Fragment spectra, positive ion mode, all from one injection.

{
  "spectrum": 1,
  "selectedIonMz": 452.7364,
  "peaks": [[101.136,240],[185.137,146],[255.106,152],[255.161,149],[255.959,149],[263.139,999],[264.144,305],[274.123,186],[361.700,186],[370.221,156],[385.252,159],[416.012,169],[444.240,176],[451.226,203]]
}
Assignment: Unassigned. Eluted at 3.5 min.

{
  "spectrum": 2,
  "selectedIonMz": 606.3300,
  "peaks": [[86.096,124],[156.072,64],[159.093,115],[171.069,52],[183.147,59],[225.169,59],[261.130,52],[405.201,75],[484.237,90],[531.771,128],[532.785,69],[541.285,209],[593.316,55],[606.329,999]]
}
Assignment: By mass alone: 86.096 C5H12N+. Eluted at 3.6 min.

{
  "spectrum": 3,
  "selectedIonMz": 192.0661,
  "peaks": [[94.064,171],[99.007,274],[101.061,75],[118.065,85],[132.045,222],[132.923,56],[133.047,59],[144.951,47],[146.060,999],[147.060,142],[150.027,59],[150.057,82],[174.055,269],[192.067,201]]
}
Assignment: C10H10NO3+; most likely C10H9NO3 as [M+H]+. No structure assigned. This scan alone may not settle the call. Eluted at 3.7 min.
Peaks: 192.067: C10H10NO3+ (precursor) | 174.055: C10H8NO2+ (loss of H2O) | 146.060: C9H8NO+ (loss of CH2O2) | 132.045: C8H6NO+ (loss of C2H4O2) | 118.065: C8H8N+ (loss of C2H2O3) | 99.007: C4H3O3+ (loss of C6H7N)

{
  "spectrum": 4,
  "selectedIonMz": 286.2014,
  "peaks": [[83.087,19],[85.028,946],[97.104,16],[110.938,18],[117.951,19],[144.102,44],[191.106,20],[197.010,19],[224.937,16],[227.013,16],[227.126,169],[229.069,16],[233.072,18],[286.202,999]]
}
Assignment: The ion is C15H28NO4+. This scan alone may not settle the call. Eluted at 3.8 min.
Peaks: 286.202: C15H28NO4+ (precursor) | 144.102: C7H14NO2+ | 85.028: C4H5O2+

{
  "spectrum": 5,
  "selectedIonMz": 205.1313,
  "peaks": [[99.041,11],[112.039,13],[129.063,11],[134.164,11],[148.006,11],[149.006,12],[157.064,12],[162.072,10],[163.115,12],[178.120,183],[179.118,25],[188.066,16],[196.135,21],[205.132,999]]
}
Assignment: The ion is C10H18N2NaO+. This scan alone may not settle the call. Eluted at 3.8 min.
Peaks: 205.132: C10H18N2NaO+ (precursor) | 178.120: C9H17NNaO+ (loss of HCN)

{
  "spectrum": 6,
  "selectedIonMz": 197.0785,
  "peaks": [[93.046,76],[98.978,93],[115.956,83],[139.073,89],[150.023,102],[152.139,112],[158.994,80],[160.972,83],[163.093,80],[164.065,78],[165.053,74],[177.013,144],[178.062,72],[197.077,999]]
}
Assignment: The ion is C8H14NaO4+. This ion alone may not settle the call. Eluted at 3.9 min.

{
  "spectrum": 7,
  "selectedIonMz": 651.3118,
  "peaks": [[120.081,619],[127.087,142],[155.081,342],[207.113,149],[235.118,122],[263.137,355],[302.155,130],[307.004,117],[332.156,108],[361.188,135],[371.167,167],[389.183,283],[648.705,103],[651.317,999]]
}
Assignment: By mass alone: 155.081 C7H11N2O2+, 120.081 C8H10N+. Eluted at 3.9 min.

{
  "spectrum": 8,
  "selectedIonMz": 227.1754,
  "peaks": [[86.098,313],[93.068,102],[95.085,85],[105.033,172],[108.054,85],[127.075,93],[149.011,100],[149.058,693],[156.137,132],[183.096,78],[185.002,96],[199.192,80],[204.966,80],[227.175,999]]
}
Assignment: Tentative composition C12H23N2O2+. This scan alone may not settle the call. Eluted at 3.9 min.

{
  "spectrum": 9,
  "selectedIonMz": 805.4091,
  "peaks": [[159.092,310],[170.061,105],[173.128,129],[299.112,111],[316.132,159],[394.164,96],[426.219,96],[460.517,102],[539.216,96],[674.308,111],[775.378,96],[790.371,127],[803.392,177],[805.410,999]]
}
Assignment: By mass alone: 173.128 C8H17N2O2+, 159.092 C10H11N2+. Eluted at 3.9 min.

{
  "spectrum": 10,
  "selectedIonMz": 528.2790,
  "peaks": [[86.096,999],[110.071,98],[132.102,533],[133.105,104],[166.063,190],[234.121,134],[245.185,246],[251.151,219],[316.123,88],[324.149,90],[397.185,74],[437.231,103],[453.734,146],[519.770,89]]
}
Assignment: By mass alone: 132.102 C6H14NO2+, 110.071 C5H8N3+, 86.096 C5H12N+. Eluted at 3.9 min.

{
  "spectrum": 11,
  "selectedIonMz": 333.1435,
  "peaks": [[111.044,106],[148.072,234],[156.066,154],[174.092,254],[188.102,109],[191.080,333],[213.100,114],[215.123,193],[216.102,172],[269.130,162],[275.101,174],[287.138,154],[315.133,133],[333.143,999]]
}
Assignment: Tentative composition C17H21N2O5+. This scan alone may not settle the call. Eluted at 3.9 min.

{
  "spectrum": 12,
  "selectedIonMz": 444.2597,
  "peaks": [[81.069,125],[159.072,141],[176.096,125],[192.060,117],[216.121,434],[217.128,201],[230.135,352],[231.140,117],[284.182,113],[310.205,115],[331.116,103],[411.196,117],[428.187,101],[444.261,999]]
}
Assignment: By mass alone: 81.069 C6H9+. Eluted at 3.9 min.

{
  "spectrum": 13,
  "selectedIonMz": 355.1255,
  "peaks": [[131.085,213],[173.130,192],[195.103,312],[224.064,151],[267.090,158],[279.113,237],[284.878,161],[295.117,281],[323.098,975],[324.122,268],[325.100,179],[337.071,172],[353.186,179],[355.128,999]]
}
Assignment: Neutral losses: CH4O to 323.098. By mass alone: 131.085 C10H11+. Eluted at 4.0 min.

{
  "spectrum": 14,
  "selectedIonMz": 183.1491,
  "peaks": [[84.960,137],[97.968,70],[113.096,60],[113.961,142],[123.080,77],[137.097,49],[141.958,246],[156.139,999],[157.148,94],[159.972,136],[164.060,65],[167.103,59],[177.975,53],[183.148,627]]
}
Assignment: The ion is C10H19N2O+. This scan alone may not settle the call. Eluted at 4.0 min.

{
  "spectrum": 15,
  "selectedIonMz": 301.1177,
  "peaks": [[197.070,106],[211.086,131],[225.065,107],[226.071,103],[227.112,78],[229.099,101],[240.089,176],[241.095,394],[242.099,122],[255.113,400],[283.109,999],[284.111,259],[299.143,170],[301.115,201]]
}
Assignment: The ion is C16H17N2O4+. This scan alone may not settle the call. Eluted at 4.1 min.

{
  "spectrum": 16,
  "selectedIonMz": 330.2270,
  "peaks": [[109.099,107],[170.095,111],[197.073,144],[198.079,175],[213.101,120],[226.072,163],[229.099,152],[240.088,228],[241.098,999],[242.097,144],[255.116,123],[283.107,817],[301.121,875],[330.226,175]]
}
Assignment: Tentative composition C17H32NO5+. This ion alone may not settle the call. Some main peaks are unassigned, so the spectrum may be mixed. Eluted at 4.1 min.

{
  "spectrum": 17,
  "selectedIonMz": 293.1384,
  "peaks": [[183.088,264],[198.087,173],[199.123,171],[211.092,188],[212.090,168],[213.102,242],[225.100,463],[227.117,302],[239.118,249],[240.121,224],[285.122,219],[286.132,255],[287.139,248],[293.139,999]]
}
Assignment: Tentative composition C16H21O5+. This scan alone may not settle the call. Some main peaks are unassigned, so the spectrum may be mixed. Eluted at 4.1 min.

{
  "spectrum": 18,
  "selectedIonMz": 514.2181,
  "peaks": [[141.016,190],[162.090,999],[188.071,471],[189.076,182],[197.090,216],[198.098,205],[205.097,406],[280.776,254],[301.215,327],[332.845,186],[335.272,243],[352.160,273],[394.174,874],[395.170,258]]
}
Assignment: Tentative composition C26H32N3O8+. This scan alone may not settle the call. Eluted at 4.1 min.
Peaks: 395.170: C20H27O8+ | 394.174: C19H26N2O7+• | 301.215: C20H29O2+ | 205.097: C11H13N2O2+ | 188.071: C11H10NO2+ | 162.090: C10H12NO+ | 141.016: C4H3N3O3+•

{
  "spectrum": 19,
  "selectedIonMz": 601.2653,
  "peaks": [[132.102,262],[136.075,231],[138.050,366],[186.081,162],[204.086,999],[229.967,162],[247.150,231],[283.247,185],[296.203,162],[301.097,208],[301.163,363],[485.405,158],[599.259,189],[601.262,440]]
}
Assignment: Tentative composition C33H37N4O7+. This scan alone may not settle the call. Eluted at 4.2 min.
Peaks: 301.163: C15H25O6+ | 301.097: C19H13N2O2+ | 204.086: C8H14NO5+ | 136.075: C8H10NO+ | 132.102: C6H14NO2+

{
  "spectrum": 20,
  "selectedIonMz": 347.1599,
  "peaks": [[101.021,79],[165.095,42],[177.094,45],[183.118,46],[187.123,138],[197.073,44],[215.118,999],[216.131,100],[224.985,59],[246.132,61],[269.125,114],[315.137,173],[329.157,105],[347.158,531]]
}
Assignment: Tentative composition C18H23N2O5+. Eluted at 4.2 min.
Peaks: 347.158: C18H23N2O5+ (precursor) | 269.125: C13H19NO5+• | 215.118: C13H15N2O+ | 187.123: C12H15N2+

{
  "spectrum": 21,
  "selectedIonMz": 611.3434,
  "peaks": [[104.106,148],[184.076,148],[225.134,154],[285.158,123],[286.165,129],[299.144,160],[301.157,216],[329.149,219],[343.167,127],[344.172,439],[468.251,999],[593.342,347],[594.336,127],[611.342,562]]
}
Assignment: Tentative composition C33H47N4O7+. This spectrum alone may not be enough to confirm it. Eluted at 4.3 min.
Peaks: 611.342: C33H47N4O7+ (precursor) | 468.251: C31H34NO3+ | 344.172: C19H24N2O4+• | 329.149: C18H21N2O4+ | 301.157: C20H19N3+• | 286.165: C14H24NO5+ | 285.158: C17H21N2O2+ | 225.134: C10H17N4O2+ | 184.076: C12H10NO+ | 104.106: C5H14NO+

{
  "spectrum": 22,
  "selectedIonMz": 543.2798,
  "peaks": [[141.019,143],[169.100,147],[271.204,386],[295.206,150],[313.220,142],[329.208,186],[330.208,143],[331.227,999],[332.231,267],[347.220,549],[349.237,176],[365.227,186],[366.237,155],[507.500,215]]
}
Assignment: Tentative composition C27H43O11+. This scan alone may not settle the call. Eluted at 4.3 min.

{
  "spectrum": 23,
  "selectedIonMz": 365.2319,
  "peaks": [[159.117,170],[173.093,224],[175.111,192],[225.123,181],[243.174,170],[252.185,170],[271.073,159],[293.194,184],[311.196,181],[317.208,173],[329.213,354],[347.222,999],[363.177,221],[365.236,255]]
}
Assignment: [M+H]+ of C21H32O5; best candidate, uncertain: Tetrahydrocortisone, CC12CCC(O)CC1CCC1C2C(=O)CC2(C)C1CCC2(O)C(=O)CO. Eluted at 4.3 min.

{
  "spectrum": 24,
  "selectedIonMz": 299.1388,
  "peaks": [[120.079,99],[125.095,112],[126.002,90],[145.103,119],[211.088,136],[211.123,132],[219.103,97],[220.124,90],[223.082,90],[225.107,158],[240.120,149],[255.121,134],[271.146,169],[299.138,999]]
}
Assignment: Tentative composition C17H19N2O3+. This scan alone may not settle the call. Eluted at 4.4 min.

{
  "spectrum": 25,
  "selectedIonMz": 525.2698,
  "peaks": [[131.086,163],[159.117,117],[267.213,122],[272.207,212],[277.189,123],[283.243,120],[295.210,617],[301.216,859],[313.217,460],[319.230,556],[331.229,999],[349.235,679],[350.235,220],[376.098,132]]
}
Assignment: Tentative composition C27H41O10+. This scan alone may not settle the call. Eluted at 4.4 min.

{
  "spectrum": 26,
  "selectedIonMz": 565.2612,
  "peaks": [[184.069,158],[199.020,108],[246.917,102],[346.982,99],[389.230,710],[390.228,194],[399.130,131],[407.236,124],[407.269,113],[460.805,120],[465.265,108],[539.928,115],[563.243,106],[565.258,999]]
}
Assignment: Tentative composition C27H42NaO11+. This ion alone may not settle the call. Eluted at 4.4 min.

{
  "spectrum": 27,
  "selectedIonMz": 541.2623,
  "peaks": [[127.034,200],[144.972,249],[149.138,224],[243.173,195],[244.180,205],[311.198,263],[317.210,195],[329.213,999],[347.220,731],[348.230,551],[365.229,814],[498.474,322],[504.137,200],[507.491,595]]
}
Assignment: The ion is C27H41O11+. This scan alone may not settle the call. Eluted at 4.5 min.

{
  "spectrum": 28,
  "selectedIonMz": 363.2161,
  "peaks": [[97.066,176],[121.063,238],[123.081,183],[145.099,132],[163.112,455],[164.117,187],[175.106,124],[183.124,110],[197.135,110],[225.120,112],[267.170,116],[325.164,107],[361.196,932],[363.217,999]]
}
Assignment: Tentative composition C21H31O5+. Some main peaks are unassigned, so the spectrum may be mixed. Eluted at 4.5 min.

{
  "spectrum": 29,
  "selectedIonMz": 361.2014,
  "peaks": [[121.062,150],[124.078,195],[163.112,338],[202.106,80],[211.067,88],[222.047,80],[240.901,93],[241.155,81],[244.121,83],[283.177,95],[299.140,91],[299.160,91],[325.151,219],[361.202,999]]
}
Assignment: The ion is C21H29O5+. This scan alone may not settle the call. Eluted at 4.5 min.

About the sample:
Species: Homo sapiens
Acquired on: maXis 4G
Preparation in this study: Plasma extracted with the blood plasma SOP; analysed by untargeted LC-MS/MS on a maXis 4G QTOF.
Material: blood plasma
Clinical group: healthy
Title: Nobel twin study blood plasma
